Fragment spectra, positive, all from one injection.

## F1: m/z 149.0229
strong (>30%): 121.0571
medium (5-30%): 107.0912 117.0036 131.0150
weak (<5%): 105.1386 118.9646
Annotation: Ion formula probably C8H5O3+. A better scan would help confirm this. Some main peaks are unassigned, so the spectrum may be mixed. Eluted at 7.7 min.

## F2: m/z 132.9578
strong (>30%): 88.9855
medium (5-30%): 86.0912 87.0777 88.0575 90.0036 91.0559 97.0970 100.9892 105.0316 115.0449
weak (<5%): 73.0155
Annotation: Likely inorganic or metal-containing ion. A better scan would help confirm this. Eluted at 7.7 min.

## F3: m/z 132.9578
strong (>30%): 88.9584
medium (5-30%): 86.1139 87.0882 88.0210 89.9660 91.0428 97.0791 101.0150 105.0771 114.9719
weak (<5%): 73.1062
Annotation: Likely inorganic or metal-containing ion. A better scan would help confirm this. Eluted at 7.7 min.

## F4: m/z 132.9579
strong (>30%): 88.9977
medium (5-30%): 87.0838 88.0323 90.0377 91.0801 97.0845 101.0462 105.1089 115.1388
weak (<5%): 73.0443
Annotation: Likely inorganic or metal-containing ion. A better scan would help confirm this. Eluted at 7.7 min.

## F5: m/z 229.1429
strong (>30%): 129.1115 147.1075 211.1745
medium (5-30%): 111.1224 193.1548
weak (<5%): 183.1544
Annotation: The ion is C12H21O4+. A better scan would help confirm this. Some main peaks are unassigned, so the spectrum may be mixed. Eluted at 7.7 min.

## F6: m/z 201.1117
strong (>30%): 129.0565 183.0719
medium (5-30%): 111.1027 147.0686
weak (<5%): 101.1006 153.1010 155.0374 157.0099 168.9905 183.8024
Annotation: Ion formula probably C10H17O4+. A better scan would help confirm this. Some main peaks are unassigned, so the spectrum may be mixed. Eluted at 7.7 min.

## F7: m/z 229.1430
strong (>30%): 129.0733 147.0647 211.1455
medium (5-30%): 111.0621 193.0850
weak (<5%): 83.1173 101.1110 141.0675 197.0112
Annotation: The ion is C12H21O4+. A better scan would help confirm this. Some main peaks are unassigned, so the spectrum may be mixed. Eluted at 7.7 min.

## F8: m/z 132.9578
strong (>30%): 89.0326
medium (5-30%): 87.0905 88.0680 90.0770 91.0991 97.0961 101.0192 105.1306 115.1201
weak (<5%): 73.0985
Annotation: Likely inorganic or metal-containing ion. A better scan would help confirm this. Eluted at 7.7 min.

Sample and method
Species: Homo sapiens
Instrument: LTQ Orbitrap Velos (Thermo Scientific)
Study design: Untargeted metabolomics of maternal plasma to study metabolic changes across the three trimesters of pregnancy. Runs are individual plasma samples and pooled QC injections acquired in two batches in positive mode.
Sample metadata: material: maternal plasma
Study: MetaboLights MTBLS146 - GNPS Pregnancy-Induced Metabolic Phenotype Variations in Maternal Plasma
